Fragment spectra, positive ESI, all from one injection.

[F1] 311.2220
strong (>30%): 293.2104 [C18H29O3+]
medium (5-30%): 99.0791 [C6H11O+] 112.0768 141.0681 [C11H9+] 151.1120 227.0700 275.2029 294.2135
weak (<5%): 95.0836 169.0660 181.1233 195.1379 197.0602 295.2238
-> Likely formula C18H30O4 ([M+H]+, ion C18H31O4+). Eluted at 4.2 min.

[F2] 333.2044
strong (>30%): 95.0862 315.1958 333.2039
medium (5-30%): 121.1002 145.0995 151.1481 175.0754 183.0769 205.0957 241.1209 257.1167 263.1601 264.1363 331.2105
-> Ion formula C20H29O4+; adduct and structure open. A better scan would help confirm this. Eluted at 4.2 min.

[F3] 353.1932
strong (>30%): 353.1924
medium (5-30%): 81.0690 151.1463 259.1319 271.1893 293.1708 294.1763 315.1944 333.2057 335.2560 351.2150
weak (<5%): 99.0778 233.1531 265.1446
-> Ion formula probably C17H30NaO6+. Eluted at 4.3 min.

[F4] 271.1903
strong (>30%): 95.0842 [C7H11+]
medium (5-30%): 81.0688 [C6H9+] 109.1015 151.1472 [C11H19+] 211.1753
weak (<5%): 88.9512 110.1100 153.0546 166.1283 169.1646 170.1077 180.8982 201.1699 210.0900
-> Ion formula C15H27O4+; adduct and structure open. A better scan would help confirm this. Eluted at 4.3 min.

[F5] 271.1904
strong (>30%): 81.0691 [C6H9+] 95.0843 [C7H11+] 151.1483
medium (5-30%): 82.0751 109.1002 [C8H13+] 129.0531 [C6H9O3+] 151.1118 [C10H15O+] 173.0969 210.9401 225.0740
weak (<5%): 169.1560 189.0667 197.1148 [C11H17O3+] 207.1040
-> Ion formula C15H27O4+; adduct and structure open. A better scan would help confirm this. Eluted at 4.3 min.

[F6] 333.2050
strong (>30%): 81.0690 [C6H9+] 95.0841 [C7H11+] 151.1477 [C11H19+] 215.1076 285.1858 286.1868 331.1916
medium (5-30%): 96.0889 109.1001 [C8H13+] 152.1528 191.1070 225.1247 267.1763 333.2067 [C20H29O4+ precursor]
-> Likely formula C20H28O4 ([M+H]+, ion C20H29O4+). Eluted at 4.3 min.

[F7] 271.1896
strong (>30%): 81.0683 [C6H9+] 95.0844 [C7H11+] 109.0997 [C8H13+] 151.1472 [C11H19+]
medium (5-30%): 83.0831 96.0881 152.1467
weak (<5%): 141.1318 155.1318 159.0762 185.0597 188.0623 223.0663 254.2424
-> Ion formula C15H27O4+; adduct and structure open. A better scan would help confirm this. Eluted at 4.3 min.

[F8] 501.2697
strong (>30%): 201.1625 [C15H21+]
medium (5-30%): 91.0530 [C7H7+] 95.0853 [C7H11+] 107.0854 [C8H11+] 117.0683 [C9H9+] 119.0851 [C9H11+] 131.0865 145.0999 [C11H13+] 159.1162 [C12H15+] 199.1322 [C11H19O3+] 202.1658 498.2267
weak (<5%): 79.0547 [C6H7+] 121.0993
-> Likely formula C25H40O10 ([M+H]+, ion C25H41O10+). Eluted at 4.3 min.

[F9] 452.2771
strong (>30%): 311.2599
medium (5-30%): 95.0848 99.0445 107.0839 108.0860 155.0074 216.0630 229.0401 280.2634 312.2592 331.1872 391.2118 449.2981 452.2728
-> Ion formula C21H43NO7P+; adduct and structure open. Eluted at 4.3 min.

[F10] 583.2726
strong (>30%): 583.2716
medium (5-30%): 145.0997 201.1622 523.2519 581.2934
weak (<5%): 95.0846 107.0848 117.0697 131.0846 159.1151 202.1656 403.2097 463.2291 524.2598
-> Mass differences fit C6H12O6 to 403.2097. Small ions: 159.1151 C12H15+, 145.0997 C11H13+, 131.0846 C10H11+, 117.0697 C9H9+, 107.0848 C8H11+, 95.0846 C7H11+. Eluted at 4.3 min.

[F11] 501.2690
strong (>30%): 201.1637 [C15H21+]
medium (5-30%): 93.0699 [C7H9+] 95.0842 [C7H11+] 107.0836 117.0684 [C9H9+] 119.0855 [C9H11+] 129.0694 [C10H9+] 131.0837 [C10H11+] 145.1004 [C11H13+] 159.1173 202.1671 458.1729
weak (<5%): 133.1005 [C10H13+] 172.1258
-> Likely formula C25H40O10 ([M+H]+, ion C25H41O10+). Eluted at 4.3 min.

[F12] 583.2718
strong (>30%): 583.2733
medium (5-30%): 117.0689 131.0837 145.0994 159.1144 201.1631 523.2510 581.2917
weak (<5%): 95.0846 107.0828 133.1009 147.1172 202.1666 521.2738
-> Mass differences fit C2H4O2 to 523.2510. Small ions: 133.1009 C10H13+, 117.0689 C9H9+, 95.0846 C7H11+. Eluted at 4.3 min.

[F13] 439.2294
strong (>30%): 299.2572 [C18H35O3+] 439.2284 [C21H36NaO8+ precursor]
medium (5-30%): 95.0841 [C7H11+] 177.1620 [C13H21+] 199.1667 [C12H23O2+] 201.1646 268.2628 377.1941 379.2072 [C19H32NaO6+] 380.2171 [C21H32O6+•] 437.2404
weak (<5%): 137.1322 [C10H17+] 155.0734 422.2660
-> Ion formula probably C21H36NaO8+. Eluted at 4.3 min.

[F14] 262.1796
strong (>30%): 229.1453 [C15H19NO+•] 244.1681 [C16H22NO+] 262.1778 [C16H24NO2+ precursor]
medium (5-30%): 173.0848 214.1227 [C14H16NO+] 230.1437 245.1705
weak (<5%): 117.0432 117.0706 130.0645 159.0795 [C11H11O+] 172.1131 174.0886 186.0159
-> Likely formula C16H23NO2 ([M+H]+, ion C16H24NO2+). A better scan would help confirm this. Eluted at 4.3 min.

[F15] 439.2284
strong (>30%): 199.1679 [C12H23O2+] 299.2570 [C18H35O3+] 379.2125 439.2295 [C21H36NaO8+ precursor]
medium (5-30%): 123.0769 [C6H12NaO+] 133.1016 177.1613 200.1735 319.1887 [C19H27O4+] 327.2697 377.2314 378.2329 380.2118 437.2485
-> Ion formula probably C21H36NaO8+. A better scan would help confirm this. Eluted at 4.3 min.

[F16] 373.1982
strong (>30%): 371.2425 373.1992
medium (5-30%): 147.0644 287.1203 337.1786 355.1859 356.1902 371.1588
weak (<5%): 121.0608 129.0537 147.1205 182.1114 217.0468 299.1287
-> Mass differences fit H2O to 355.1859. Eluted at 4.4 min.

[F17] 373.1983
strong (>30%): 373.1985 [C20H30NaO5+ precursor]
medium (5-30%): 93.0674 129.0559 135.1182 147.0635 [C6H11O4+] 199.1707 287.1230 [C15H20NaO4+] 288.1259 294.2687 337.1772 355.1867 [C20H28NaO4+] 356.1880 371.1622 371.2404
-> Likely formula C20H30O5 ([M+Na]+, ion C20H30NaO5+). Eluted at 4.4 min.

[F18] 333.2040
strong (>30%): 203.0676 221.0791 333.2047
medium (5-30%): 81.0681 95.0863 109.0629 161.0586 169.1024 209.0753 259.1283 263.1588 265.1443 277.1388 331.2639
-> Ion formula probably C20H29O4+. A better scan would help confirm this. Eluted at 4.5 min.

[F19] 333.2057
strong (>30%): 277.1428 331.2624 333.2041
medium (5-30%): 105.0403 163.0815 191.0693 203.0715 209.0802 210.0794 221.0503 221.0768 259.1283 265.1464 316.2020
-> Likely formula C20H28O4 ([M+H]+, ion C20H29O4+). Eluted at 4.5 min.

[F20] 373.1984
strong (>30%): 373.1981 [C20H30NaO5+ precursor]
medium (5-30%): 287.1247 337.1775 355.1870 [C20H28NaO4+]
weak (<5%): 81.0694 [C6H9+] 101.0599 [C5H9O2+] 129.0538 [C6H9O3+] 273.1151 275.1276 [C16H19O4+] 288.1255 299.1271 338.1769 356.1907 371.2417
-> Likely formula C20H30O5 ([M+Na]+, ion C20H30NaO5+). Eluted at 4.5 min.

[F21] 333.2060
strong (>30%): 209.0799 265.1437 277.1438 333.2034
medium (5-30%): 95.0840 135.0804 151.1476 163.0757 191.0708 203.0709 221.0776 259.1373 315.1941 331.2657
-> Ion formula probably C20H29O4+. A better scan would help confirm this. Eluted at 4.5 min.

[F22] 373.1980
strong (>30%): 373.1975 [C20H30NaO5+ precursor]
medium (5-30%): 287.1251 337.1777 355.1878 [C20H28NaO4+]
weak (<5%): 133.1003 [C10H13+] 147.0677 269.1157 299.1250 [C16H20NaO4+] 300.1262 327.1951 338.1797 356.1910 371.1597 371.2405
-> Ion formula probably C20H30NaO5+. Eluted at 4.5 min.

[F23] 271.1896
strong (>30%): 81.0679 95.0843 [C7H11+] 109.0995 [C8H13+] 151.1481 [C11H19+]
medium (5-30%): 83.0469 90.8911 91.0531 [C7H7+] 121.0987 131.0777 152.1510 155.1078 205.1934 209.1740 224.2064
-> Likely formula C15H26O4 ([M+H]+, ion C15H27O4+). A better scan would help confirm this. Eluted at 4.5 min.

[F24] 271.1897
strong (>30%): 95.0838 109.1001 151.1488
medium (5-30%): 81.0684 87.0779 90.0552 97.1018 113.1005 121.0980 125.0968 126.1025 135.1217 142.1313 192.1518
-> Ion formula C15H27O4+; adduct and structure open. A better scan would help confirm this. Eluted at 4.5 min.

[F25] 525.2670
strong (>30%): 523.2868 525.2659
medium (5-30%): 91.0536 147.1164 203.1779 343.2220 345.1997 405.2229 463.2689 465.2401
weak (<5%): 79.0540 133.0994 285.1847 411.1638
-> Ion formula probably C25H42NaO10+. Another ion of the same compound would help confirm this. Eluted at 4.5 min.

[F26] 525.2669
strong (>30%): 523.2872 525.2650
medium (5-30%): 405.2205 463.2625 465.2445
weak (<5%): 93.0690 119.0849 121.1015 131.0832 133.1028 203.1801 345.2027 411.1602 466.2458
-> Ion formula probably C25H42NaO10+. Another ion of the same compound would help confirm this. Eluted at 4.5 min.

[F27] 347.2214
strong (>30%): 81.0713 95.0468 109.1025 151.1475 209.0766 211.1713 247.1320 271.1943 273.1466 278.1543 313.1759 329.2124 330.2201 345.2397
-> Ion formula C21H31O4+; adduct and structure open. Eluted at 4.5 min.

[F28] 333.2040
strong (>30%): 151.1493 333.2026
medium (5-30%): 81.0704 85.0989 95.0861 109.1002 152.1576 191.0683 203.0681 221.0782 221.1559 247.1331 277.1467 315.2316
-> Ion formula probably C20H29O4+. Eluted at 4.5 min.

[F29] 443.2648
strong (>30%): 95.0839 [C7H11+] 119.0833 121.1003 [C9H13+] 135.1151 [C10H15+] 147.1153 [C11H15+] 161.1290 203.1778 [C15H23+]
medium (5-30%): 79.0549 81.0686 [C6H9+] 105.0692 [C8H9+] 109.1002 [C8H13+] 133.0993 [C10H13+] 204.1839 263.2015
-> Likely formula C23H38O8 ([M+H]+, ion C23H39O8+). Eluted at 4.5 min.

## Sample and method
Source: Homo sapiens
MS platform: maXis
Preparation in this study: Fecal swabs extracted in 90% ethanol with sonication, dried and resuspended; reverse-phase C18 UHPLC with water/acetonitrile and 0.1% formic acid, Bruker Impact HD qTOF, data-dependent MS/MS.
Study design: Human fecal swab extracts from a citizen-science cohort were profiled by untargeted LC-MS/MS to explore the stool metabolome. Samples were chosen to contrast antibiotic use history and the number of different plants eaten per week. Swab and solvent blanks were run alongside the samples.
Run details: extract: 90% ethanol; material: feces (swab extract)
Study: AMG 500 09202016
Tags: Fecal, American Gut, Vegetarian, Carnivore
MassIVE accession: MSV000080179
